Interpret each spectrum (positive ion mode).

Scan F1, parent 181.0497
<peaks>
- 79.0545 = 5% <C6H7+>
- 81.0701 = 3% <C6H9+ (loss of C3O4)>
- 82.0415 = 7%
- 85.0286 = 11% <C4H5O2+ (loss of C5H4O2)>
- 91.0544 = 4% <C7H7+ (loss of C2H2O4)>
- 93.0336 = 3% <C6H5O+ (loss of C3H4O3)>
- 93.0700 = 8% <C7H9+ (loss of C2O4)>
- 95.0493 = 12% <C6H7O+ (loss of C3H2O3)>
- 97.0650 = 8% <C6H9O+ (loss of C3O3)>
- 99.0443 = 3% <C5H7O2+ (loss of C4H2O2)>
- 105.0702 = 3%
- 107.0493 = 3% <C7H7O+ (loss of C2H2O3)>
- 107.0856 = 5%
- 108.0208 = 4% <C6H4O2+•>
- 109.0650 = 3% <C7H9O+ (loss of C2O3)>
- 110.0364 = 9% <C6H6O2+•>
- 111.0442 = 6% <C6H7O2+ (loss of C3H2O2)>
- 111.0806 = 2%
- 121.0649 = 7%
- 121.1013 = 8%
- 123.0445 = 2% <C7H7O2+ (loss of C2H2O2)>
- 123.0681 = 3%
- 123.0806 = 8%
- 125.0599 = 7% <C7H9O2+ (loss of C2O2)>
- 135.0444 = 3% <C8H7O2+ (loss of CH2O2)>
- 135.0806 = 10%
- 138.0313 = 5% <C7H6O3+•>
- 139.0754 = 2%
- 142.0263 = 3% <C6H6O4+•>
- 145.1012 = 4%
- 153.0549 = 5% <C8H9O3+ (loss of CO)>
- 163.0394 = 4% <C9H7O3+ (loss of H2O)>
- 163.0757 = 5%
- 163.1117 = 5%
- 171.0654 = 28%
- 181.0498 = 100% <C9H9O4+ precursor>
</peaks>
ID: [M+H-H2O]+ of C9H10O5; best candidate, uncertain: Syringic acid, COc1cc(C(=O)O)cc(OC)c1O. Observed at 491 s.
Structure candidates for C9H10O5 [M+H-H2O]+, most likely first: Syringic acid, COc1cc(C(=O)O)cc(OC)c1O (0.54) | 3-Hydroxy-4,5-dimethoxybenzoic acid, COc1cc(C(=O)O)cc(O)c1OC (0.05) | not listed (0.41)

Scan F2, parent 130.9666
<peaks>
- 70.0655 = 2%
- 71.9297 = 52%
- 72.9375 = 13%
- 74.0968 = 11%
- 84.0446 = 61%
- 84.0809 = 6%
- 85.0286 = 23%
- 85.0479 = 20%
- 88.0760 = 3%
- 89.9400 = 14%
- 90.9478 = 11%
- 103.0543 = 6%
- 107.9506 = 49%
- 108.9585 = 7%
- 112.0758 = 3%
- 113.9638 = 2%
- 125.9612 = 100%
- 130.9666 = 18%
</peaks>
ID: Likely iron adduct ion: FeC2H5NO2+. Observed at 439 s.

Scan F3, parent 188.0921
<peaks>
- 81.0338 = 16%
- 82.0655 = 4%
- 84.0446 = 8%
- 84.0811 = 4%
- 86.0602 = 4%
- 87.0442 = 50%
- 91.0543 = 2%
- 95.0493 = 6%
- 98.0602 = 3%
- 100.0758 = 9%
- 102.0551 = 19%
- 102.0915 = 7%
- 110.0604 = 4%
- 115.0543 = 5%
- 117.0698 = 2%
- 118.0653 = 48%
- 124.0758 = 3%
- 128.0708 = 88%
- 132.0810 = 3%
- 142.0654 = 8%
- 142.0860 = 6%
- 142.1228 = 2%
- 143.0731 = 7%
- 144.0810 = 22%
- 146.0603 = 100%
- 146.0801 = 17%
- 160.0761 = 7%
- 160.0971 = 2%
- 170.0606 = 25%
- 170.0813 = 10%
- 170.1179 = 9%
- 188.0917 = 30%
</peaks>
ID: The ion is C8H14NO4+. Observed at 449 s.

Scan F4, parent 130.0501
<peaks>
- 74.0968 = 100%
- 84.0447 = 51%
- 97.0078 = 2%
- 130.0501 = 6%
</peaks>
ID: Likely formula C5H7NO3 ([M+H]+, ion C5H8NO3+). Observed at 447 s.

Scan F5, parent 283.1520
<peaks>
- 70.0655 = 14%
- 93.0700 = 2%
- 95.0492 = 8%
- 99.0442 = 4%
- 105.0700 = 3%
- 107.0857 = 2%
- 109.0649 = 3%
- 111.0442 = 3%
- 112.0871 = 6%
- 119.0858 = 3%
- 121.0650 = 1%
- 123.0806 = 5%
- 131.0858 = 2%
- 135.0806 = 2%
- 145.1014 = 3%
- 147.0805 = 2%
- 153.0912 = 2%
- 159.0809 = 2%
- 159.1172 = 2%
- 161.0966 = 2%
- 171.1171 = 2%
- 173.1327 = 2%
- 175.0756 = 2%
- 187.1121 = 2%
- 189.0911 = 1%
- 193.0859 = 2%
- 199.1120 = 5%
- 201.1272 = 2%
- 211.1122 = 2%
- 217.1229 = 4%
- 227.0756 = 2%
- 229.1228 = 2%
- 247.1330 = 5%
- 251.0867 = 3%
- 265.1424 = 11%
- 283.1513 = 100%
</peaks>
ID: Losses from the precursor: H2O to 265.1424. By mass alone: 173.1327 C13H17+, 171.1171 C13H15+, 159.1172 C12H15+, 145.1014 C11H13+, 131.0858 C10H11+, 119.0858 C9H11+, 112.0871 C5H10N3+, 107.0857 C8H11+, 105.0700 C8H9+, 99.0442 C5H7O2+, 93.0700 C7H9+, 70.0655 C4H8N+. Often a marker: 70.0655 (proline immonium); isomers are possible. Formula: undetermined. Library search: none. Observed at 493 s.

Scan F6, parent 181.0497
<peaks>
- 79.0546 = 3% <C6H7+>
- 82.0416 = 7%
- 83.0495 = 1% <C5H7O+ (loss of C4H2O3)>
- 85.0287 = 12% <C4H5O2+ (loss of C5H4O2)>
- 91.0544 = 2% <C7H7+ (loss of C2H2O4)>
- 93.0337 = 3% <C6H5O+ (loss of C3H4O3)>
- 93.0701 = 4% <C7H9+ (loss of C2O4)>
- 95.0493 = 8% <C6H7O+ (loss of C3H2O3)>
- 97.0650 = 6% <C6H9O+ (loss of C3O3)>
- 99.0443 = 3% <C5H7O2+ (loss of C4H2O2)>
- 107.0492 = 1%
- 107.0858 = 3%
- 108.0209 = 4% <C6H4O2+•>
- 109.0651 = 1%
- 110.0365 = 10% <C6H6O2+•>
- 111.0443 = 6% <C6H7O2+ (loss of C3H2O2)>
- 111.0806 = 2%
- 117.0699 = 1%
- 121.0651 = 3%
- 121.1014 = 3%
- 123.0076 = 2%
- 123.0440 = 1% <C7H7O2+ (loss of C2H2O2)>
- 123.0805 = 1%
- 125.0600 = 6% <C7H9O2+ (loss of C2O2)>
- 135.0807 = 6%
- 137.0234 = 1% <C7H5O3+ (loss of C2H4O)>
- 138.0313 = 6% <C7H6O3+•>
- 139.0392 = 1%
- 139.0756 = 1%
- 142.0265 = 3% <C6H6O4+•>
- 153.0550 = 4% <C8H9O3+ (loss of CO)>
- 153.0913 = 1%
- 163.0756 = 4%
- 163.1120 = 1%
- 171.0655 = 28%
- 181.0499 = 100% <C9H9O4+ precursor>
</peaks>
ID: [M+H-H2O]+ of C9H10O5; best candidate, uncertain: Syringic acid, COc1cc(C(=O)O)cc(OC)c1O. Observed at 513 s.
Structure candidates for C9H10O5 [M+H-H2O]+, most likely first: Syringic acid, COc1cc(C(=O)O)cc(OC)c1O (0.55) | 3-Hydroxy-4,5-dimethoxybenzoic acid, COc1cc(C(=O)O)cc(O)c1OC (0.05) | not listed (0.40)

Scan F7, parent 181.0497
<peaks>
- 71.0496 = 3%
- 79.0545 = 6% <C6H7+>
- 81.0339 = 2% <C5H5O+>
- 82.0415 = 7%
- 83.0493 = 5% <C5H7O+ (loss of C4H2O3)>
- 85.0286 = 12% <C4H5O2+ (loss of C5H4O2)>
- 91.0543 = 4% <C7H7+ (loss of C2H2O4)>
- 93.0336 = 2% <C6H5O+ (loss of C3H4O3)>
- 93.0700 = 11% <C7H9+ (loss of C2O4)>
- 95.0492 = 19% <C6H7O+ (loss of C3H2O3)>
- 97.0649 = 8% <C6H9O+ (loss of C3O3)>
- 99.0442 = 11% <C5H7O2+ (loss of C4H2O2)>
- 107.0492 = 4% <C7H7O+ (loss of C2H2O3)>
- 107.0856 = 7%
- 108.0207 = 3% <C6H4O2+•>
- 109.0649 = 3% <C7H9O+ (loss of C2O3)>
- 110.0364 = 8% <C6H6O2+•>
- 111.0442 = 8% <C6H7O2+ (loss of C3H2O2)>
- 111.0805 = 5%
- 117.0700 = 4%
- 121.0649 = 9%
- 121.1011 = 2%
- 123.0441 = 7% <C7H7O2+ (loss of C2H2O2)>
- 125.0599 = 6% <C7H9O2+ (loss of C2O2)>
- 135.0443 = 3% <C8H7O2+ (loss of CH2O2)>
- 135.0806 = 23%
- 138.0313 = 5% <C7H6O3+•>
- 139.0392 = 2% <C7H7O3+ (loss of C2H2O)>
- 139.0755 = 5%
- 142.0262 = 3% <C6H6O4+•>
- 153.0550 = 3% <C8H9O3+ (loss of CO)>
- 153.0911 = 6%
- 163.0394 = 4% <C9H7O3+ (loss of H2O)>
- 163.0756 = 13%
- 171.0654 = 27%
- 181.0497 = 100% <C9H9O4+ precursor>
</peaks>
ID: The ion is C9H9O4+. Observed at 477 s.

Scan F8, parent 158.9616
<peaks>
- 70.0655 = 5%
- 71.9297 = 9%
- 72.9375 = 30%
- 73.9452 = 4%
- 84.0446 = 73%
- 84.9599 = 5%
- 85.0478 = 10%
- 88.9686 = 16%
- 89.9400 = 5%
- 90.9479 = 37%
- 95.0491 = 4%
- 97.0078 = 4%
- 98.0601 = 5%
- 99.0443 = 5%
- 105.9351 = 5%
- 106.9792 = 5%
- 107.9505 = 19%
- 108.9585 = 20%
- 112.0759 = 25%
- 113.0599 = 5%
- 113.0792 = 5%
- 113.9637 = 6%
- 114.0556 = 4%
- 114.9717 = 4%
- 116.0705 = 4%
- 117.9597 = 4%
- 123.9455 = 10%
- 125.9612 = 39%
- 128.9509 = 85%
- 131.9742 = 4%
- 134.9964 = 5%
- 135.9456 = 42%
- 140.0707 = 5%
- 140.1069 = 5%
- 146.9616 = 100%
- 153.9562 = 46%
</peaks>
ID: Likely inorganic or metal-containing ion. Observed at 434 s.

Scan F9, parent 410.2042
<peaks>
- 136.0620 = 24% <C5H6N5+>
- 164.0570 = 2%
- 260.1508 = 9% <C13H18N5O+>
- 278.1613 = 100% <C13H20N5O2+>
- 410.2044 = 18% <C18H28N5O6+ precursor>
</peaks>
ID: Ion formula probably C18H28N5O6+. Class: Purine nucleosides. Observed at 468 s.

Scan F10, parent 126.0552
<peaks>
- 70.0655 = 3% <C4H8N+ (loss of C2O2)>
- 71.0495 = 4% <C4H7O+ (loss of C2HNO)>
- 80.0498 = 12% <C5H6N+ (loss of CH2O2)>
- 81.0338 = 8% <C5H5O+ (loss of CH3NO)>
- 84.0446 = 5% <C4H6NO+ (loss of C2H2O)>
- 84.0810 = 1%
- 84.9599 = 36%
- 85.0286 = 1%
- 98.0602 = 10% <C5H8NO+ (loss of CO)>
- 99.0442 = 7% <C5H7O2+ (loss of HCN)>
- 102.9704 = 15%
- 108.0445 = 48% <C6H6NO+ (loss of H2O)>
- 109.0286 = 10% <C6H5O2+ (loss of NH3)>
- 120.9810 = 18%
- 126.0551 = 100% <C6H8NO2+ precursor>
</peaks>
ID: Likely formula C6H7NO2 ([M+H]+, ion C6H8NO2+). Observed at 447 s.
Structure candidates for C6H7NO2 [M+H]+, most likely first: 4-Aminocatechol, Nc1ccc(O)c(O)c1 (0.19) | aminohydroquinone, Nc1cc(O)ccc1O (0.05) | not listed (0.76)

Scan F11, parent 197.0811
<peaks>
- 73.0287 = 14% <C3H5O2+>
- 110.0364 = 2%
- 111.0442 = 2%
- 125.0599 = 17% <C7H9O2+ (loss of C3H4O2)>
- 137.0964 = 2%
- 141.0548 = 3%
- 149.0600 = 3%
- 151.0392 = 100% <C8H7O3+ (loss of C2H6O)>
- 151.0746 = 4% <C9H11O2+ (loss of CH2O2)>
- 179.0705 = 22% <C10H11O3+ (loss of H2O)>
- 197.0810 = 6% <C10H13O4+ precursor>
</peaks>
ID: [M+H]+ of C10H12O4; best candidate, uncertain: beta-Hydroxypropiovanillone, COc1cc(C(=O)CCO)ccc1O. Class: Organooxygen compounds. Observed at 500 s.
Structure candidates for C10H12O4 [M+H]+, most likely first: beta-Hydroxypropiovanillone, COc1cc(C(=O)CCO)ccc1O (0.59) | 3-hydroxy-1-(3-hydroxy-4-methoxyphenyl)propan-1-one, COc1ccc(C(=O)CCO)cc1O (0.03) | not listed (0.38)

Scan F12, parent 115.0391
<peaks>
- 73.0288 = 2%
- 74.9379 = 5%
- 85.0286 = 1%
- 87.0079 = 12% <C3H3O3+ (loss of C2H4)>
- 87.0443 = 51% <C4H7O2+ (loss of CO)>
- 88.9686 = 2%
- 90.9479 = 1%
- 92.9483 = 4%
- 97.0286 = 5% <C5H5O2+ (loss of H2O)>
- 110.9588 = 1%
- 115.0392 = 100% <C5H7O3+ precursor>
</peaks>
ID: Likely formula C5H6O3 ([M+H]+, ion C5H7O3+). Observed at 435 s.
Structure candidates for C5H6O3 [M+H]+, most likely first: 2,3-dihydro-1,4-dioxepin-5-one, O=C1C=COCCO1 (0.10) | 2H-pyran-4,5-diol, OC1=CCOC=C1O (0.03) | not listed (0.87)

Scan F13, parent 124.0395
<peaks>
- 79.0545 = 1%
- 80.0498 = 7% <C5H6N+ (loss of CO2)>
- 81.0530 = 1%
- 81.0576 = 1%
- 82.0654 = 2%
- 94.0289 = 1% <C5H4NO+ (loss of CH2O)>
- 96.0445 = 12% <C5H6NO+ (loss of CO)>
- 96.0809 = 6%
- 97.0287 = 1% <C5H5O2+ (loss of HCN)>
- 106.0653 = 1%
- 109.0527 = 1%
- 112.0395 = 9%
- 118.9634 = 1%
- 124.0395 = 100% <C6H6NO2+ precursor>
</peaks>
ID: Likely formula C6H5NO2 ([M+H]+, ion C6H6NO2+). Observed at 421 s.

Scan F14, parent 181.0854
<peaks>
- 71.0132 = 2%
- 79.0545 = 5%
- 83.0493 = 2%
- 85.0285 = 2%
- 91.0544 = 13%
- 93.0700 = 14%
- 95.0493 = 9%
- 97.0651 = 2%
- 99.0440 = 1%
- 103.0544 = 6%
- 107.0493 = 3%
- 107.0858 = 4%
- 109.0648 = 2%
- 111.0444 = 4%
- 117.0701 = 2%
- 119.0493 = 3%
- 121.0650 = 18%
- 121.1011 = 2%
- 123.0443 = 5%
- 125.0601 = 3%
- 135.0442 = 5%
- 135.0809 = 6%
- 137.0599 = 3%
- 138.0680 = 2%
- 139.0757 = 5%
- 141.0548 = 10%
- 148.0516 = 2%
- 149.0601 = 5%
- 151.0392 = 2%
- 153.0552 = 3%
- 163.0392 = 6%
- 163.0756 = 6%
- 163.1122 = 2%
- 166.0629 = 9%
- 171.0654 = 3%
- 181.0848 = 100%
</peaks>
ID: Losses from the precursor: H2O to 163.0756, CH4O to 149.0601, CH2O2 to 135.0809, C2H4O2 to 121.0650. By mass alone: 153.0552 C8H9O3+, 141.0548 C7H9O3+, 139.0757 C8H11O2+, 135.0809 C9H11O+, 125.0601 C7H9O2+, 123.0443 C7H7O2+, 121.1011 C9H13+, 121.0650 C8H9O+, 117.0701 C9H9+, 111.0444 C6H7O2+, 109.0648 C7H9O+, 107.0858 C8H11+, 107.0493 C7H7O+, 103.0544 C8H7+, 99.0440 C5H7O2+, 97.0651 C6H9O+, 95.0493 C6H7O+, 93.0700 C7H9+, 91.0544 C7H7+, 85.0285 C4H5O2+, 83.0493 C5H7O+, 79.0545 C6H7+, 71.0132 C3H3O2+. Often a marker: 91.0544 (benzyl or tropylium); isomers are possible. Formula: undetermined. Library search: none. Observed at 470 s.

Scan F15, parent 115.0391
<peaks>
- 72.9375 = 1%
- 73.0288 = 2%
- 74.9379 = 2%
- 85.0287 = 2%
- 87.0079 = 15% <C3H3O3+ (loss of C2H4)>
- 87.0442 = 50% <C4H7O2+ (loss of CO)>
- 88.9685 = 2%
- 90.9477 = 1%
- 92.9483 = 3%
- 97.0285 = 6% <C5H5O2+ (loss of H2O)>
- 110.9588 = 1%
- 115.0392 = 100% <C5H7O3+ precursor>
</peaks>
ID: Likely formula C5H6O3 ([M+H]+, ion C5H7O3+). Observed at 427 s.
Structure candidates for C5H6O3 [M+H]+, most likely first: 2,3-dihydro-1,4-dioxepin-5-one, O=C1C=COCCO1 (0.10) | 2H-pyran-4,5-diol, OC1=CCOC=C1O (0.03) | not listed (0.87)

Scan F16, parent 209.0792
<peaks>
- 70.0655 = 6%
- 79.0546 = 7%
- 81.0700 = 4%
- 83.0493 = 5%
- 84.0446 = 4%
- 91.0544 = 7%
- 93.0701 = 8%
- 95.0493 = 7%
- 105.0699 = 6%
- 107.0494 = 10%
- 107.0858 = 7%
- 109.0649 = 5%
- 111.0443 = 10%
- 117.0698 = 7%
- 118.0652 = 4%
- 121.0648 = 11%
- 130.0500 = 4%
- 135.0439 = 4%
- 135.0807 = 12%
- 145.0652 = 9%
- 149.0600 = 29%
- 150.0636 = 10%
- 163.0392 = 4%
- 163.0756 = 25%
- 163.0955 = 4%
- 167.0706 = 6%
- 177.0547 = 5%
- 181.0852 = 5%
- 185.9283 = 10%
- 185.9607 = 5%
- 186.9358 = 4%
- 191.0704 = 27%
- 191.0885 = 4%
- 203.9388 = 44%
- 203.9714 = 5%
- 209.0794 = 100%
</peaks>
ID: Losses from the precursor: CO to 181.0852. By mass alone: 135.0807 C9H11O+, 130.0500 C5H8NO3+, 121.0648 C8H9O+, 118.0652 C8H8N+, 117.0698 C9H9+, 111.0443 C6H7O2+, 109.0649 C7H9O+, 107.0858 C8H11+, 107.0494 C7H7O+, 105.0699 C8H9+, 95.0493 C6H7O+, 93.0701 C7H9+, 91.0544 C7H7+, 84.0446 C4H6NO+, 83.0493 C5H7O+, 81.0700 C6H9+, 79.0546 C6H7+, 70.0655 C4H8N+. Often a marker: 91.0544 (benzyl or tropylium); isomers are possible. Formula: undetermined. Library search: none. Observed at 439 s.

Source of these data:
Sample origin: Solanum lycopersicum
Mass spectrometer: Q Exactive
This injection: material: Core; extract: methanol-water (1:1); method: Scherzo column, positive ESI, Q Exactive
Dataset: Tomato Endophyte Positive Mode
Tags: Tomato, Endophyte
